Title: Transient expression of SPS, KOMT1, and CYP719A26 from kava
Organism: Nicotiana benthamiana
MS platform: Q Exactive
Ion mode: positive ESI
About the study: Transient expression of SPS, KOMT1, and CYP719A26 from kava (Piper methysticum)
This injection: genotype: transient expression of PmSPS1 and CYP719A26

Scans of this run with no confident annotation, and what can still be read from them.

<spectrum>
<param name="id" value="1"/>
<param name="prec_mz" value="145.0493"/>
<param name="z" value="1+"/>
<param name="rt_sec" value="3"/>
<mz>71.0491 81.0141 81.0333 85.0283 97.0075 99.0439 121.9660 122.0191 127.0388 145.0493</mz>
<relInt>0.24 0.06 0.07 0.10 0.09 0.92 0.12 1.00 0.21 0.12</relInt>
<ann>"C4H7O+" "" "C5H5O+" "C4H5O2+" "" "C5H7O2+" "" "" "C6H7O3+" "C6H9O4+ precursor"</ann>
</spectrum>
Composition C6H9O4+; not identified further. (p = 1.00)

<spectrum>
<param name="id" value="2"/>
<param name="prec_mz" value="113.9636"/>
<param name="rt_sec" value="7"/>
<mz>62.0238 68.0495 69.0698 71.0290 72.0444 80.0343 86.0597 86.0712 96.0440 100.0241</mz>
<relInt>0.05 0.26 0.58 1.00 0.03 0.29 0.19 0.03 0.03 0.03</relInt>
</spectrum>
No annotation.

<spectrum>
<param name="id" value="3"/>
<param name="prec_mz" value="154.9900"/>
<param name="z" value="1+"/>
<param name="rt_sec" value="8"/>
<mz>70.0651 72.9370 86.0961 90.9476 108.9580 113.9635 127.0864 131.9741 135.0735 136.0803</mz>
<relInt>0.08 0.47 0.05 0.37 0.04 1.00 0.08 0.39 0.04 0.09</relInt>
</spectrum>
Probably not a sample metabolite as such: iron adduct ion, FeC4H7N2O+. (p = 0.94)

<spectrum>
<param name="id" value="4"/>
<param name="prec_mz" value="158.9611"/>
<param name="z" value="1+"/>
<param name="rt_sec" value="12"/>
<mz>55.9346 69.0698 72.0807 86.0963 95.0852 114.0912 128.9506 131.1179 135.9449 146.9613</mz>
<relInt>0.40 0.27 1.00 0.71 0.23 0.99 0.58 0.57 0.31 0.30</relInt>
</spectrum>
Probably not a sample metabolite as such: iron adduct ion, FeC3H5NO3+. This scan alone may not settle the call. (p = 0.95)

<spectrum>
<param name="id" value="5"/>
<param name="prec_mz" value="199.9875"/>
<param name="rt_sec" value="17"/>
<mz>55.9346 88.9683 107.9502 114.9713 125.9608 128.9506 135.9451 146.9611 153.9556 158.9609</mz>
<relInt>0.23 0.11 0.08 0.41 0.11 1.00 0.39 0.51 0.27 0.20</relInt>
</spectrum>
Reads as inorganic or metal-containing ion. (p = 0.80)

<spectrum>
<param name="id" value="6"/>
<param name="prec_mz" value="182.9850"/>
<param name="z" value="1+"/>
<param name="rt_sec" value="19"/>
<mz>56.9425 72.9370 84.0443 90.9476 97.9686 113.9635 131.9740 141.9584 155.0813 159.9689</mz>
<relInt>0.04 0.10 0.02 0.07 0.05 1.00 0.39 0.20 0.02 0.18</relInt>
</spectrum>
Reads as inorganic or metal-containing ion. (p = 0.80)

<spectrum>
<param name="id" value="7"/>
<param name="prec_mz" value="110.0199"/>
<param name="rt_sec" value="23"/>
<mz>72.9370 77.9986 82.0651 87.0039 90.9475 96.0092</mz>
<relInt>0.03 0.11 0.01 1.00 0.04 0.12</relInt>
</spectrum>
Probably not a sample metabolite as such: magnesium adduct ion, MgC2H4N3O+. This scan alone may not settle the call. (p = 0.90)

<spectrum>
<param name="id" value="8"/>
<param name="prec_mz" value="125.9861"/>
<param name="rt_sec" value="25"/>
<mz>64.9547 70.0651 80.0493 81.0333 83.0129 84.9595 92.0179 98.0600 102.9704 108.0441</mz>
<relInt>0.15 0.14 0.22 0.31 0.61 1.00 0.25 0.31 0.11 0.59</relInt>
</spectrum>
No annotation.

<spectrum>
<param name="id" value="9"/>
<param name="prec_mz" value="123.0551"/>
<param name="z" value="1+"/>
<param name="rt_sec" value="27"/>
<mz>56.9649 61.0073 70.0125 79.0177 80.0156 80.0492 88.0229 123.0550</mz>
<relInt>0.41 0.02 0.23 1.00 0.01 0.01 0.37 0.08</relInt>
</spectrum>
Ion C6H7N2O+, likely [M+H]+ of C6H6N2O; structure open. Some main peaks are unassigned, so the spectrum may be mixed.

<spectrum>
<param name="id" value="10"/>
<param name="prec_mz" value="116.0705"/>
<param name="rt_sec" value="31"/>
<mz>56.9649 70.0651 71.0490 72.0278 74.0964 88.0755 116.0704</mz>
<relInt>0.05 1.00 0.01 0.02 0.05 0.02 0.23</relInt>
<ann>"" "C4H8N+" "" "" "" "" "C5H10NO2+ precursor"</ann>
</spectrum>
Tentatively Proline, O=C(O)C1CCCN1 (C5H9NO2, [M+H]+). Likely class: Carboxylic acids and derivatives. (p = 0.61).
Candidates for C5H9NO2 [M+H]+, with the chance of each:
  Proline, O=C(O)C1CCCN1 0.61
  none of these 0.39

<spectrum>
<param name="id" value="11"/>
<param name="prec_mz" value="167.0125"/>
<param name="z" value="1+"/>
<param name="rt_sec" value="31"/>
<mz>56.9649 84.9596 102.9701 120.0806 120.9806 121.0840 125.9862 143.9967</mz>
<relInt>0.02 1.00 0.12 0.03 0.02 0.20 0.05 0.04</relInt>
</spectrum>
Reads as inorganic or metal-containing ion. This scan alone may not settle the call. (p = 0.78)

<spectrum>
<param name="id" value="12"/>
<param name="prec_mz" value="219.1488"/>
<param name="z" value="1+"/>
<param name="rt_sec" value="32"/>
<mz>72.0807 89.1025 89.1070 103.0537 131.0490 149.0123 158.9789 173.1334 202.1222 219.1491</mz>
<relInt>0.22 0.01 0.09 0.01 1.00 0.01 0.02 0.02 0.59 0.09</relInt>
<ann>"C4H10N+" "" "C4H13N2+" "" "C9H7O+" "" "" "" "C13H16NO+" "C13H19N2O+ precursor"</ann>
</spectrum>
Tentatively Cinnamoyl putrescin, NCCCCNC(=O)C=Cc1ccccc1 (C13H18N2O, [M+H]+). (p = 0.67).
Candidates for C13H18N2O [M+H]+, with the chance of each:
  Cinnamoyl putrescin, NCCCCNC(=O)C=Cc1ccccc1 0.67
  none of these 0.33

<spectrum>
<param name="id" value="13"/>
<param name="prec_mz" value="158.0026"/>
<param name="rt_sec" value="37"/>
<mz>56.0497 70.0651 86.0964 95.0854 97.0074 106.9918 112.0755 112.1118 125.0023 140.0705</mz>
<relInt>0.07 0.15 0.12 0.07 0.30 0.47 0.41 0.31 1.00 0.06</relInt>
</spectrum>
Unassigned.

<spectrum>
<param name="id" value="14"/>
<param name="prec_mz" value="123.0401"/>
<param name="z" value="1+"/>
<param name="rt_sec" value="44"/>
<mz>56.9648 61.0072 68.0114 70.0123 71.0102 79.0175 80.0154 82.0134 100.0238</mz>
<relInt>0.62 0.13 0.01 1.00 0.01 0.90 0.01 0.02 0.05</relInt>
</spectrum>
Probably not a sample metabolite as such: magnesium adduct ion, MgC4H7N2O+. (p = 0.75)

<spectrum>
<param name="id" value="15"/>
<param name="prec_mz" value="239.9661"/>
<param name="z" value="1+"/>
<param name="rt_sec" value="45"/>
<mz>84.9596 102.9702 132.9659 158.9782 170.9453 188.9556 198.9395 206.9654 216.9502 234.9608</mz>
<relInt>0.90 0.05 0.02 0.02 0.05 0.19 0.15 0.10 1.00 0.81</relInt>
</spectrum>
Reads as inorganic or metal-containing ion. (p = 0.80)

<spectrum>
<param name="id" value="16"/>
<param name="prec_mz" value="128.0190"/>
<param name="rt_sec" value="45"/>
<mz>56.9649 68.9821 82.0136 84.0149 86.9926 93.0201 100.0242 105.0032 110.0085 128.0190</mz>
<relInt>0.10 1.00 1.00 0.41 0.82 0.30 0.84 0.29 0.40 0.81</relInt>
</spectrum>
Probably not a sample metabolite as such: magnesium adduct ion, MgC3H6NO3+. (p = 0.69)

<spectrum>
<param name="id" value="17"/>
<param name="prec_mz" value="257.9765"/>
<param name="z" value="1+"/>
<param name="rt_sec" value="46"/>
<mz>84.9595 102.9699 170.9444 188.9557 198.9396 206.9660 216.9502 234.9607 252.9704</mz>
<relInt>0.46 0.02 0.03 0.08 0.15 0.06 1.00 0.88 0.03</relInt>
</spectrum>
Reads as inorganic or metal-containing ion. (p = 0.80)

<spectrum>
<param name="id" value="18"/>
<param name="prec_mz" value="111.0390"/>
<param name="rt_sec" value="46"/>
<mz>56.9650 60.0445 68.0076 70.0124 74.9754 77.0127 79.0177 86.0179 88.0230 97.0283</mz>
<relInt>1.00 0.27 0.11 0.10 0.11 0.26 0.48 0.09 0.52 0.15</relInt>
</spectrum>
By mass alone: 60.0445 C2H6NO+.

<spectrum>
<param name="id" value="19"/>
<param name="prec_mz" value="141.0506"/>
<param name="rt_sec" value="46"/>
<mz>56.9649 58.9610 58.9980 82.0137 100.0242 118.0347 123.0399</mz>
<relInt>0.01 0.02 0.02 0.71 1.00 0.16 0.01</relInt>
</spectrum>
Probably not a sample metabolite as such: magnesium adduct ion, MgC4H9N2O2+. (p = 0.66)

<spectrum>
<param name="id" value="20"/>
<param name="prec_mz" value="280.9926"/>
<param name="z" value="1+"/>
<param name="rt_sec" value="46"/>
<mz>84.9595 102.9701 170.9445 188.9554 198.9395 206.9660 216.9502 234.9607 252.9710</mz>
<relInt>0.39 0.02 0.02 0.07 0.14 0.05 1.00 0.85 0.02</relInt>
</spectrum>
Reads as inorganic or metal-containing ion. (p = 0.80)

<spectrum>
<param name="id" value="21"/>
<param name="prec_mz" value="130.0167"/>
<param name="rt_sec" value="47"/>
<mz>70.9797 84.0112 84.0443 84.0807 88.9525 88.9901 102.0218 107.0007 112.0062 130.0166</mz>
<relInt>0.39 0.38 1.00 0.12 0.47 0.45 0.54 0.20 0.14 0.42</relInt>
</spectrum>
Losses from the precursor: H2O to 112.0062, CO to 102.0218, CH2O2 to 84.0112.

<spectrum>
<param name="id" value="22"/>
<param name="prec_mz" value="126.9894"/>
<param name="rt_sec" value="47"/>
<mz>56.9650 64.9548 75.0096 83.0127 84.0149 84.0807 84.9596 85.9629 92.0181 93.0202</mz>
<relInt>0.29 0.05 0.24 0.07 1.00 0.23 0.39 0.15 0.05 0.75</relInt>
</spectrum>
Unknown.

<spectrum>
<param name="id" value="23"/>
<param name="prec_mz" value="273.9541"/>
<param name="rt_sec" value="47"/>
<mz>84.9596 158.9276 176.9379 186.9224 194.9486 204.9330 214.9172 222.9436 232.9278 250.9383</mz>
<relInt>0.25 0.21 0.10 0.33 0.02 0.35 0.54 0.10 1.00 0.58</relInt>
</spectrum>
Reads as inorganic or metal-containing ion. (p = 0.80)

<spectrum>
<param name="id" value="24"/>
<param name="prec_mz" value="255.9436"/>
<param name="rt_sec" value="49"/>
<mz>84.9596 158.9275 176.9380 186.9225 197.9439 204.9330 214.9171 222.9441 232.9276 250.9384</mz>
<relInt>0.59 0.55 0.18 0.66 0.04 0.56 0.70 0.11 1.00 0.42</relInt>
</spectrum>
Reads as inorganic or metal-containing ion. (p = 0.80)

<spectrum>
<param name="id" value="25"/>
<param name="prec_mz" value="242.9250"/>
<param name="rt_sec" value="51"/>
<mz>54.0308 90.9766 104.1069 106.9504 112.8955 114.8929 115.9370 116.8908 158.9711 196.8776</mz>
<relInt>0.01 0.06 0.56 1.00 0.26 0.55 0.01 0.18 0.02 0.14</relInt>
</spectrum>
Reads as inorganic or metal-containing ion. (p = 0.80)

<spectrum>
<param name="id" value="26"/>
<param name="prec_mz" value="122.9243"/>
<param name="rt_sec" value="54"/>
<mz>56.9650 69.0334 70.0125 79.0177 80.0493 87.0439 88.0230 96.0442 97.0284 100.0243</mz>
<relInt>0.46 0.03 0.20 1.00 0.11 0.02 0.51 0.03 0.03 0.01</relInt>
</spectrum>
Unknown.

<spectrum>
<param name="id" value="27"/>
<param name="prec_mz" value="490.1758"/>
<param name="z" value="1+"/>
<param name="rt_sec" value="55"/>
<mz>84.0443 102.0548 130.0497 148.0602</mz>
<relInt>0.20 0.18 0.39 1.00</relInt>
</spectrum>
Probably not a sample metabolite as such: magnesium adduct ion, MgC17H30N4O11+. (p = 0.56)

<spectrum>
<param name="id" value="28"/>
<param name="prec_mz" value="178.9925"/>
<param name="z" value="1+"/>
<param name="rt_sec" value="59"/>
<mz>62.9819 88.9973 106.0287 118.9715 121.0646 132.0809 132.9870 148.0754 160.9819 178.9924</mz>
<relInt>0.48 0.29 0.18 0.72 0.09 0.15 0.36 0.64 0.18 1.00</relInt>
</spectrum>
Losses from the precursor: H2O to 160.9819, CH2O2 to 132.9870, C2H4O2 to 118.9715.

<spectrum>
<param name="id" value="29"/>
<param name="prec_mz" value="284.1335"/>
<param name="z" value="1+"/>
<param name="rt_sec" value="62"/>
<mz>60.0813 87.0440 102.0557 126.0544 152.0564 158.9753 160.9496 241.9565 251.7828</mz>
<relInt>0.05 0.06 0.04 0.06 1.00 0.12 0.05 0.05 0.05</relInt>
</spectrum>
By mass alone: 87.0440 C4H7O2+.

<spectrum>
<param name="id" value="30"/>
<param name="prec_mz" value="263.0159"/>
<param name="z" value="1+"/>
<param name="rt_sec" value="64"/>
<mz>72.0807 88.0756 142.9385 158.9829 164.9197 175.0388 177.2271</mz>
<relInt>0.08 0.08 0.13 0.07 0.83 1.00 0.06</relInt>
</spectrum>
Reads as inorganic or metal-containing ion. (p = 0.80)

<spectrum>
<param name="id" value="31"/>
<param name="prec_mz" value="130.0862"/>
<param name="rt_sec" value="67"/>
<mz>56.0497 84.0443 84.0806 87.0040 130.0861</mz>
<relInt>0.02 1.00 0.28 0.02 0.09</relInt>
<ann>"" "C4H6NO+" "C5H10N+" "" "C6H12NO2+ precursor"</ann>
</spectrum>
Tentatively Pipecolic acid, O=C(O)C1CCCCN1 (C6H11NO2, [M+H]+). Likely class: Carboxylic acids and derivatives. (p = 0.68).
Candidates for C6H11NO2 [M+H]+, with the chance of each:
  Pipecolic acid, O=C(O)C1CCCCN1 0.68
  none of these 0.32

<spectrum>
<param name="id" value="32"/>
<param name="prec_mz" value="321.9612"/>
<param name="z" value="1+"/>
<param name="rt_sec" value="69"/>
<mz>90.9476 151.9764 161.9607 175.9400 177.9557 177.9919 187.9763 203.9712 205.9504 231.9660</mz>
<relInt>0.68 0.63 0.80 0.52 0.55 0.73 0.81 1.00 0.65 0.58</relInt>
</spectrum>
Reads as inorganic or metal-containing ion. (p = 0.80)

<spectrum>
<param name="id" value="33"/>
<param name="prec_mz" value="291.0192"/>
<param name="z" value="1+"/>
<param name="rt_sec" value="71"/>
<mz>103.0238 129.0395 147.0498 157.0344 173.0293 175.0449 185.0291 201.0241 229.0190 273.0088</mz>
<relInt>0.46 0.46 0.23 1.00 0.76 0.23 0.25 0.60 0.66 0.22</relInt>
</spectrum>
Losses from the precursor: H2O to 273.0088.

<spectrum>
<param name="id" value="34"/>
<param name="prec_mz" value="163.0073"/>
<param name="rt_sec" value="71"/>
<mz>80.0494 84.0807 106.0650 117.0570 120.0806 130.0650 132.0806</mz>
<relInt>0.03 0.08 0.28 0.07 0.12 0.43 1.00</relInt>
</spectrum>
No confident match or formula.
